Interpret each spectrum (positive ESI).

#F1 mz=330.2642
330.263 999 C18H36NO4+ (precursor)
295.226 102 C18H31O3+ (loss of H2O + NH3)
278.219 185
277.216 763 C18H29O2+ (loss of 2 H2O + NH3)
240.195 126 C14H26NO2+ (loss of C4H10O2)
170.117 161 C9H16NO2+
158.117 89 C8H16NO2+
144.138 128 C8H18NO+
135.117 170 C10H15+
121.101 231
107.086 99 C8H11+
95.086 81 C7H11+
93.070 92 C7H9+
81.070 84 C6H9+
Result: Best ion formula, uncertain: C18H36NO4+. Confidence 0.67. Eluted at 3.4 min.

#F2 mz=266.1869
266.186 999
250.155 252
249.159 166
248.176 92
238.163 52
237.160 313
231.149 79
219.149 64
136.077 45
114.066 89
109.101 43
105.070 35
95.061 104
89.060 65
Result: Tentative formulas, best first: C14H24N3O2+ (85% of fragment height). The first would be C14H23N3O2 as [M+H]+. If C14H24N3O2+: fragment formulas: 250.155 C13H20N3O2+, 249.159 C14H21N2O2+, 248.176 C14H22N3O+, 237.160 C13H21N2O2+, 231.149 C14H19N2O+, 219.149 C13H19N2O+, 114.066 C4H8N3O+, 109.101 C8H13+, 105.070 C8H9+, 95.061 C5H7N2+. Losses from the precursor: H2O to 248.176. Eluted at 2.6 min.

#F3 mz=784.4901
767.463 22
221.138 33
177.112 205 C8H17O4+ (piece *CCOCCOCCOCCO)
175.096 42 C8H15O4+
134.089 42
133.086 670
131.070 59 C6H11O3+
117.091 26
90.063 46
89.060 999 C4H9O2+ (piece *CCOCCO)
87.045 195 C4H7O2+
81.034 20
Result: [M+NH4]+ of C34H70O18, probably HO-PEG17-OH, OCCOCCOCCOCCOCCOCCOCCOCCOCCOCCOCCOCCOCCOCCOCCOCCOCCO. Likely class: Organooxygen compounds. Confidence 0.87. Eluted at 2.7 min.
Chance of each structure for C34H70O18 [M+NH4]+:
  0.87 HO-PEG17-OH, OCCOCCOCCOCCOCCOCCOCCOCCOCCOCCOCCOCCOCCOCCOCCOCCOCCO
  0.13 none of these

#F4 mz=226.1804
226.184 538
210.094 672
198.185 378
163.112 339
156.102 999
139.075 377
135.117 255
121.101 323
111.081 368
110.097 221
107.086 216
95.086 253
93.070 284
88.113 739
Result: Losses from the precursor: C3H9NO2 to 135.117. Small ions: 135.117 C10H15+, 111.081 C7H11O+, 110.097 C7H12N+, 107.086 C8H11+, 95.086 C7H11+, 93.070 C7H9+, 88.113 C5H14N+. Eluted at 3.4 min.

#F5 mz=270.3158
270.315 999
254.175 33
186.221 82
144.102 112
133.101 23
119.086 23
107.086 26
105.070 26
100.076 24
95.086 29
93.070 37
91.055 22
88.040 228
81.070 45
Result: Best ion formula, uncertain: C18H40N+. This spectrum alone may not be enough to confirm it. Eluted at 3.5 min.

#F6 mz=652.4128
221.138 53 C10H21O5+ (piece *CCOCCOCCOCCOCCO)
177.112 261 C8H17O4+ (piece *CCOCCOCCOCCO)
175.096 56 C8H15O4+
134.089 58
133.086 769
131.086 49 C10H11+
131.070 71 C6H11O3+
105.070 54 C8H9+
95.050 54 C6H7O+
89.060 999 C4H9O2+ (piece *CCOCCO)
87.045 204 C4H7O2+
83.050 73 C5H7O+
81.034 115 C5H5O+
79.055 77 C6H7+
Result: [M+NH4]+ of C28H58O15, probably HO-PEG14-OH, OCCOCCOCCOCCOCCOCCOCCOCCOCCOCCOCCOCCOCCOCCO. Likely class: Organooxygen compounds. Confidence 0.81. Eluted at 2.6 min.
Chance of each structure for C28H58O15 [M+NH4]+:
  0.81 HO-PEG14-OH, OCCOCCOCCOCCOCCOCCOCCOCCOCCOCCOCCOCCOCCOCCO
  0.19 none of these

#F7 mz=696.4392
177.112 268 C8H17O4+
133.086 775
131.086 88 C10H11+
131.070 84 C6H11O3+
105.070 87 C8H9+
95.050 100 C6H7O+
93.070 67 C7H9+
91.055 87 C7H7+
89.060 999 C4H9O2+
87.045 230 C4H7O2+
83.050 128 C5H7O+
81.070 67 C6H9+
81.034 205 C5H5O+
79.055 132 C6H7+
Result: Tentatively HO-PEG15-OH, OCCOCCOCCOCCOCCOCCOCCOCCOCCOCCOCCOCCOCCOCCOCCO (C30H62O16, [M+NH4]+). Confidence 0.57. Eluted at 2.7 min.
Chance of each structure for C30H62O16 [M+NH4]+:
  0.57 HO-PEG15-OH, OCCOCCOCCOCCOCCOCCOCCOCCOCCOCCOCCOCCOCCOCCOCCO
  0.43 none of these

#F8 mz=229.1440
229.143 677 C12H21O4+ (precursor)
212.164 283
173.117 324 C9H17O3+ (loss of C3H4O)
165.127 96 C11H17O+ (loss of CH2O2 + H2O)
155.106 111 C9H15O2+ (loss of C3H6O2)
147.117 210 C11H15+ (loss of CH6O4)
119.086 126 C9H11+
110.105 103
109.101 999 C8H13+
95.086 106 C7H11+
91.055 69 C7H7+
88.112 72
83.086 80 C6H11+
81.070 147 C6H9+
Result: Likely formula C12H20O4 ([M+H]+, ion C12H21O4+). Confidence 0.87. Eluted at 3.5 min.

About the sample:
Organism: Homo sapiens
Mass spectrometer: Q Exactive
Preparation in this study: Dry skin swabs extracted and analysed by LC-MS on a Q Exactive; injection and extraction blanks included.
Sample metadata: material: skin swab, left hip (dry swab); clinical group: post rupture; time: 14 days since placement
Title: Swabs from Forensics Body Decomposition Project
